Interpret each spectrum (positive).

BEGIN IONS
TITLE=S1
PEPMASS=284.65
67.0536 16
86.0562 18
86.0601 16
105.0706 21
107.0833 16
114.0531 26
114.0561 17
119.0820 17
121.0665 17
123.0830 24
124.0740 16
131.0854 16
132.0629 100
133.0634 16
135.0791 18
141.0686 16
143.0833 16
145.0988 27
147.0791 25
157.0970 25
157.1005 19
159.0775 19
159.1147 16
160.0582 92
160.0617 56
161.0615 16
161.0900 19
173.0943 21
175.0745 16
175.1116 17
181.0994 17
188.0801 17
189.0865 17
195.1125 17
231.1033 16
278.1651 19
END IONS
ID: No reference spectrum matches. No confident formula. Eluted at 857 s.

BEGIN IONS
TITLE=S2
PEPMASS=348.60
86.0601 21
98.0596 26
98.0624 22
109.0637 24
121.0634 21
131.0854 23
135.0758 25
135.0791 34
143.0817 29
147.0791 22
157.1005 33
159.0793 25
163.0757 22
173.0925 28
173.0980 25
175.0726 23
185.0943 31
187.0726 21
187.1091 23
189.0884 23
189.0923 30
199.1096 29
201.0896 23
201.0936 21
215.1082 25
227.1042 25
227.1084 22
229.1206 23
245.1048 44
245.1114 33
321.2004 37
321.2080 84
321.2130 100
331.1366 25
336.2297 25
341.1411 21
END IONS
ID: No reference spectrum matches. No confident formula. Fragments with one fitting formula: 98.0596 C5H8NO+, 86.0601 C4H8NO+. Eluted at 857 s.

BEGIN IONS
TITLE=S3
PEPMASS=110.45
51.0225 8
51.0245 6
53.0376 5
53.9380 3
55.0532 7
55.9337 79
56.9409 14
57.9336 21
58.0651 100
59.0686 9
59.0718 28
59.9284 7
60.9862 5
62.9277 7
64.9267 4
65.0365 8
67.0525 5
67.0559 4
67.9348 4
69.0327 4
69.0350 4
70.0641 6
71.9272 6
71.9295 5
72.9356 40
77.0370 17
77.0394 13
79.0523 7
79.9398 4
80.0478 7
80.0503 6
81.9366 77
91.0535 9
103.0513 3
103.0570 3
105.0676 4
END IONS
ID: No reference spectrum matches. No confident formula. Eluted at 858 s.

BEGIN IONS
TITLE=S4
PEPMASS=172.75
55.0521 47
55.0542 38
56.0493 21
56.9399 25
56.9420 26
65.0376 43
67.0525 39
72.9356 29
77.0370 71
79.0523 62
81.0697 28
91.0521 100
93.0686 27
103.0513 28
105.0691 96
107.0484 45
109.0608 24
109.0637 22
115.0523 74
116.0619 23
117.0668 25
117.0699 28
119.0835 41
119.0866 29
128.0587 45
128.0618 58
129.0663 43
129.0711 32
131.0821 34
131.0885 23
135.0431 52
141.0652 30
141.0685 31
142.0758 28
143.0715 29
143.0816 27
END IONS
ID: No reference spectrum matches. No confident formula. Eluted at 858 s.

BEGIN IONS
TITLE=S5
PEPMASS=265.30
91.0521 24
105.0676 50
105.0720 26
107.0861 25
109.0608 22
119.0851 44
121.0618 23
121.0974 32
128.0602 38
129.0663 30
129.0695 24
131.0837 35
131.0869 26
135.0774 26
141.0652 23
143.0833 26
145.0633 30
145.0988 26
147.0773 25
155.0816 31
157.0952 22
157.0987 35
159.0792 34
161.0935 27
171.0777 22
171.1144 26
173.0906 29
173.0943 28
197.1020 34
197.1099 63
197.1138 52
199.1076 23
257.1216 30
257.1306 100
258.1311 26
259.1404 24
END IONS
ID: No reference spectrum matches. No confident formula. Eluted at 858 s.

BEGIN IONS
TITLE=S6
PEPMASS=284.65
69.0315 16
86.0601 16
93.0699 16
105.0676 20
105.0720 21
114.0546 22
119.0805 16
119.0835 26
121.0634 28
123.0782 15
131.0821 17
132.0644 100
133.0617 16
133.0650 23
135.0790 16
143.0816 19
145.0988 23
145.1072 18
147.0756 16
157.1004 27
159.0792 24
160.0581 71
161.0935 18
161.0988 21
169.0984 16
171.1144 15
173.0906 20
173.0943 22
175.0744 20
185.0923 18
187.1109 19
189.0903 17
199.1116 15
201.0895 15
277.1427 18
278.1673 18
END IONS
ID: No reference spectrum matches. No confident formula. Eluted at 858 s.

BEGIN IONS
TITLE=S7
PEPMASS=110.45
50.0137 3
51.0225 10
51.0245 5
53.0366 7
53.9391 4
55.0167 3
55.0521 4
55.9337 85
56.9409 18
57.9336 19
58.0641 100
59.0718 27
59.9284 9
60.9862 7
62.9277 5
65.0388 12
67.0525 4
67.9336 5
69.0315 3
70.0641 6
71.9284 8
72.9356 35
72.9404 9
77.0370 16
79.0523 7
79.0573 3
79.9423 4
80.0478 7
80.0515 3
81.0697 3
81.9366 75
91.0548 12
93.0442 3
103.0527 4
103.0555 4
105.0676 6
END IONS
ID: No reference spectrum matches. No confident formula. Eluted at 858 s.

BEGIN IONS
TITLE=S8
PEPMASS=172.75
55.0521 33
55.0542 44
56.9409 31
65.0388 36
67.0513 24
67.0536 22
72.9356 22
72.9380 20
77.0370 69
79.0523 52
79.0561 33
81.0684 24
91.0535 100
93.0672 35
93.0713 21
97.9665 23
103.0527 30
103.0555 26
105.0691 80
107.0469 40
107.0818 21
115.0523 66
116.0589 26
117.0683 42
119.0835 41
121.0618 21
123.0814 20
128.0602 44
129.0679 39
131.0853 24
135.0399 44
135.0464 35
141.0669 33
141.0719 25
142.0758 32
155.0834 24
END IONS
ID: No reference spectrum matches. No confident formula. Eluted at 859 s.

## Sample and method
Study organism: Water
Material: drinking water passive sampler extract
Method: in-house method, reversed-phase LC-HRMS
Tags: Network
Accession: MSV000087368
